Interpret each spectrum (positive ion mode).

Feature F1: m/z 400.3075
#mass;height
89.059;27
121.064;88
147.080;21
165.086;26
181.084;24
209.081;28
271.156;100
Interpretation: The ion is C22H42NO5+. It comes off at 683 s.
Peaks:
- 121.064: C8H9O+
- 147.080: C10H11O+
- 181.084: C10H13O3+

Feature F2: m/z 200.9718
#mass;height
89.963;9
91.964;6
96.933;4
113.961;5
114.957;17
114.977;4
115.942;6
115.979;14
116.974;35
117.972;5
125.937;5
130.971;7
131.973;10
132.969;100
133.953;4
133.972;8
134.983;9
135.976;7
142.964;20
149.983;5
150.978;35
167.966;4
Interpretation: Likely inorganic or metal-containing ion. It comes off at 733 s.

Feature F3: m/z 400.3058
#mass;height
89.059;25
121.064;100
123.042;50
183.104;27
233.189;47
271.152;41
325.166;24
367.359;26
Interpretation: Best ion formula, uncertain: C22H42NO5+. It comes off at 714 s.
Peaks:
- 121.064: C8H9O+
- 183.104: C13H13N+•
- 271.152: C14H23O5+

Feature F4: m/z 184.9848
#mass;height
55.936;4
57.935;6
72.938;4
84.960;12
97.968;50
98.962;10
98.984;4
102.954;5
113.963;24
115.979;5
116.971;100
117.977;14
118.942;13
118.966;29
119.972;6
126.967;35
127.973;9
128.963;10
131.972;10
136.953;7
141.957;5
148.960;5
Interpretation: Likely inorganic or metal-containing ion. It comes off at 734 s.

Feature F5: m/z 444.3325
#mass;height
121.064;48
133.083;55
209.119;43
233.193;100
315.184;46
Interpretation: Best ion formula, uncertain: C24H46NO6+. A better scan would help confirm this. It comes off at 675 s.

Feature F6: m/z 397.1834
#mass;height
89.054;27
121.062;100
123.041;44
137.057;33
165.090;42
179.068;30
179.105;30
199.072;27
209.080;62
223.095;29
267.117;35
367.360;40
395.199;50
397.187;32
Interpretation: Ion C18H30NaO8+, likely [M+Na]+ of C18H30O8; structure open. A better scan would help confirm this. It comes off at 723 s.
Peaks:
- 121.062: C6H10NaO+
- 123.041: C5H8NaO2+
- 137.057: C6H10NaO2+
- 165.090: C10H13O2+
- 179.105: C11H15O2+
- 209.080: C11H13O4+
- 223.095: C12H15O4+
- 267.117: C12H20NaO5+

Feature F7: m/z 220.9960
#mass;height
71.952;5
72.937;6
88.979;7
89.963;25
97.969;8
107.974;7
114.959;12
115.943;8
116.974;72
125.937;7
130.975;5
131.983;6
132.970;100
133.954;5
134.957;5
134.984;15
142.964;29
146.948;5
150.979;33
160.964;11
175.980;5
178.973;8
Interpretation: Likely inorganic or metal-containing ion. It comes off at 742 s.

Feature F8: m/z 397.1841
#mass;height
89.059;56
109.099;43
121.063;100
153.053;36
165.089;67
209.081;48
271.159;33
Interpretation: Best ion formula, uncertain: C18H30NaO8+. A better scan would help confirm this. It comes off at 672 s.
Structure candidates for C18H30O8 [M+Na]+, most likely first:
- 0.27 tetraethyl hexane-1,1,6,6-tetracarboxylate, CCOC(=O)C(CCCCC(C(=O)OCC)C(=O)OCC)C(=O)OCC
- 0.73 none of these
Peaks:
- 89.059: C4H9O2+
- 109.099: C8H13+
- 121.063: C8H9O+
- 153.053: C8H9O3+
- 165.089: C10H13O2+
- 209.081: C11H13O4+

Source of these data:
Source: Homo sapiens
Mass spectrometer: maXis
Material: urine
Treatment: flash freeze
Data set: Urine Storage Study 5.16.22
Repository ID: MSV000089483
